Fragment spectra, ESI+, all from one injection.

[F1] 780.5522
86.0962 3
146.9820 19 [C2H5NaO4P+]
184.0741 100
185.0767 7
575.5085 5
597.4836 5
598.4991 2
599.5009 5
721.4724 5 [C39H71NaO8P+]
722.4777 2
723.4931 7 [C39H73NaO8P+]
724.5003 4
780.5491 21 [C42H80NNaO8P+ (precursor)]
Which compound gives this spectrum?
Tentative composition C42H80NNaO8P+. (p = 0.62). Retention time: 9.8 min.

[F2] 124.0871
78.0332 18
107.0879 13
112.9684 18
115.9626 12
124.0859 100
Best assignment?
C6H10N3+; most likely C6H9N3 as [M+H]+. No structure assigned. Retention time: 9.9 min.

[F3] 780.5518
124.9984 4
146.9808 9
184.0739 100 [C5H15NO4P+]
185.0733 6
337.2083 2
401.2681 34
402.2708 7
425.2608 2
576.4913 2
577.5129 3
588.4008 3
598.4702 3
599.5057 5 [C39H67O4+]
721.4718 3
722.4988 3
723.4940 4 [C41H72O8P+]
780.5563 22 [C44H79NO8P+ (precursor)]
Annotation?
C44H79NO8P+; most likely C44H78NO8P as [M+H]+. No structure assigned. (p = 0.90). Retention time: 9.6 min.

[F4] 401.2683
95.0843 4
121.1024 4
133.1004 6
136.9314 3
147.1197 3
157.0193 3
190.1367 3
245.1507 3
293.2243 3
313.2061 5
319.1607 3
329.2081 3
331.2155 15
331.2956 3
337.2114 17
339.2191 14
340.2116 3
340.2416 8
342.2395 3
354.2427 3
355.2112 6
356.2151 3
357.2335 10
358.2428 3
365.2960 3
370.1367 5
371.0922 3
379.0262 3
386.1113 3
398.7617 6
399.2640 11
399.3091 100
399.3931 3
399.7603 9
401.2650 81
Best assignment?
The ion is C23H38NaO4+. This ion alone may not settle the call. Much of the strong signal is not assigned to this ion. Retention time: 9.7 min.

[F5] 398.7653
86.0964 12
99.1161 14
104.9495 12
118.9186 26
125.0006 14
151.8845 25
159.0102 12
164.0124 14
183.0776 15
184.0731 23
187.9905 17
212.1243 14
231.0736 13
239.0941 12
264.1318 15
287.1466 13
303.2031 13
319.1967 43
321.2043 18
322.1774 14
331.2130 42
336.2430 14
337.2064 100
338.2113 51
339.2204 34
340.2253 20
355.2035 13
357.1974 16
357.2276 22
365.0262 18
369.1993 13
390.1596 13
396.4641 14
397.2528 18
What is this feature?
Small ions: 99.1161 C7H15+, 86.0964 C5H12N+. Formula: undetermined. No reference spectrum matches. Retention time: 9.7 min.

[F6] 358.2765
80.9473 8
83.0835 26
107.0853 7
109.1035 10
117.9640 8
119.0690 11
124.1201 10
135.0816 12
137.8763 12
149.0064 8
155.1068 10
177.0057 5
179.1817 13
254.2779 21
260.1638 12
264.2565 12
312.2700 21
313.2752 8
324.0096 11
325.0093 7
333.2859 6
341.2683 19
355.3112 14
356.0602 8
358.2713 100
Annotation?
Losses from the precursor: CH2O2 to 312.2700. Small ions: 135.0816 C9H11O+, 119.0690 C5H11O3+, 107.0853 C8H11+. Formula: undetermined. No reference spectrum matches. Retention time: 9.9 min.

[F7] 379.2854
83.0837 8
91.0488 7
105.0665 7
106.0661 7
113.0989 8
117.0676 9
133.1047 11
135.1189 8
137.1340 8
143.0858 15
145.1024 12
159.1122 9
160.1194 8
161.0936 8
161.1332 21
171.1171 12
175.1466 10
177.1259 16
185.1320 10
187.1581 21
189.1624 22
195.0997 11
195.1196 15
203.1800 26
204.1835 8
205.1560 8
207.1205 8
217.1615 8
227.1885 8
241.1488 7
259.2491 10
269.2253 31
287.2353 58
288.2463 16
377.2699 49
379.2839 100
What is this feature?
The ion is C23H39O4+. Retention time: 9.6 min.

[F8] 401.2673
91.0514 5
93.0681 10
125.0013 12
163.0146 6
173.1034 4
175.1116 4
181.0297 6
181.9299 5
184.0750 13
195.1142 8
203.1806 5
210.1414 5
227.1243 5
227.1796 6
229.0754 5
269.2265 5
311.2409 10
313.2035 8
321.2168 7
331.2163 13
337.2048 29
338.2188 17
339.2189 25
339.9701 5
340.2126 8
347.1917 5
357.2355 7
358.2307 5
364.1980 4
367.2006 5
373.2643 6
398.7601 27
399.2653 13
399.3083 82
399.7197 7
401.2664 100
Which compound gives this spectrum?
Tentative composition C23H38NaO4+. This ion alone may not settle the call. Much of the strong signal is not assigned to this ion. Retention time: 9.6 min.

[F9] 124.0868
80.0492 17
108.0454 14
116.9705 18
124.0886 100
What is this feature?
C6H10N3+; most likely C6H9N3 as [M+H]+. No structure assigned. Retention time: 9.9 min.

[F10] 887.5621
86.0954 2
95.0837 3
107.0854 2
111.1197 2
121.1015 3
148.1222 2
171.1200 3
184.0726 7
191.1176 3
203.1836 2
251.1178 2
251.1709 3
267.2776 3
269.2322 3
270.2275 5
283.0199 4 [C8H12O9P+]
341.3013 20
342.3123 3
396.3311 3
397.2232 2
484.7864 3
554.7879 3
625.4385 3
625.5200 21
626.5032 6
626.5395 9
627.4448 3
627.5356 100 [C41H71O4+]
627.6084 3
628.4671 2
628.5401 36
629.5536 11 [C41H73O4+]
630.5541 9
634.3814 2
885.5652 3
887.5611 3 [C47H84O13P+ (precursor)]
Best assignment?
Probably PI 38:4, C47H83O13P, as [M+H]+. (p = 0.76). Retention time: 9.8 min.

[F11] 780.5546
86.0950 3
125.0015 6
146.9824 11
184.0737 100 [C5H15NO4P+]
185.0750 6
401.2664 28
402.2681 9
403.2737 4
478.3323 3
506.3725 2
522.3506 2
575.5057 2
577.5252 3
587.9100 3
588.9020 2
597.4819 5
599.4957 2
721.4780 5 [C41H70O8P+]
723.4819 2
724.5010 2
780.5566 21 [C44H79NO8P+ (precursor)]
Annotation?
C44H79NO8P+; most likely C44H78NO8P as [M+H]+. No structure assigned. Likely class: Glycerophospholipids. (p = 0.89). Retention time: 9.6 min.

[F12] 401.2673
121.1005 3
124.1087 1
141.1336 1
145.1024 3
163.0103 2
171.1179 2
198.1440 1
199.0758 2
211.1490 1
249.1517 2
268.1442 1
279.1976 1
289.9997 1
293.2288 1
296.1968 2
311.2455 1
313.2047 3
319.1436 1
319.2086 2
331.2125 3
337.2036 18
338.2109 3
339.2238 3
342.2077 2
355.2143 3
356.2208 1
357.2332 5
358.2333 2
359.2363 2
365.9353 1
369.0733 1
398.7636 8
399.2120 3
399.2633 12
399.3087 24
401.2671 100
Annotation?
The ion is C23H38NaO4+. This ion alone may not settle the call. Retention time: 9.6 min.

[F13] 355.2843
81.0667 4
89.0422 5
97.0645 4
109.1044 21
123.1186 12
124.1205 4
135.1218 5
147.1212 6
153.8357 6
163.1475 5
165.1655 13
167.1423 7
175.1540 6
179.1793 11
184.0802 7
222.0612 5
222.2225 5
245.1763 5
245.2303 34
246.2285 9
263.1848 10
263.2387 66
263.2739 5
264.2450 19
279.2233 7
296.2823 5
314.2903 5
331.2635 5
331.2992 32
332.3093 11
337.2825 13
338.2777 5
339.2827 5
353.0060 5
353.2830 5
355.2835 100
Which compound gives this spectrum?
Probably MG 18:2, C21H38O4, as [M+H]+. Retention time: 9.7 min.

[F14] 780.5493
146.9820 10 [C2H5NaO4P+]
184.0738 100
185.0745 3
597.4842 2
599.4938 3
721.4806 5 [C39H71NaO8P+]
723.4926 5 [C39H73NaO8P+]
777.5458 3
780.5502 19 [C42H80NNaO8P+ (precursor)]
Annotation?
Tentative composition C42H80NNaO8P+. Likely class: Glycerophospholipids. (p = 0.62). Retention time: 9.8 min.

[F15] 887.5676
91.0561 4
119.0888 7
121.1040 3
133.1001 6 [C10H13+]
147.1207 6
184.0715 9
186.1312 3
201.1877 3
203.1804 12 [C15H23+]
213.1690 3
230.0595 3
269.2287 5
283.0016 3
305.9774 4
317.0542 3
341.3064 12 [C21H41O3+]
342.3427 5
361.2751 3
426.7479 4
478.3211 5
506.3307 3
579.2966 3
601.5190 5 [C39H69O4+]
623.5135 4
624.5165 3
625.5240 14 [C41H69O4+]
626.5233 19
627.4062 5
627.4508 5 [C35H63O9+]
627.5327 100 [C41H71O4+]
628.5358 48
629.5421 14
630.5565 8
678.7607 3
883.5075 4
884.5620 5
Identity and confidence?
C47H84O13P+; most likely C47H83O13P as [M+H]+. No structure assigned. Likely class: Glycerophospholipids. (p = 0.72). Retention time: 9.9 min.

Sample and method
Species: Mus musculus
Instrument: Bruker impact HD (Q-TOF)
Preparation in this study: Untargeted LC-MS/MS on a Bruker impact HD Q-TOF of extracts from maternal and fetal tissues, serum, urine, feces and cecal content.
Material: fetal liver
Time: embryonic day 17.5
Title: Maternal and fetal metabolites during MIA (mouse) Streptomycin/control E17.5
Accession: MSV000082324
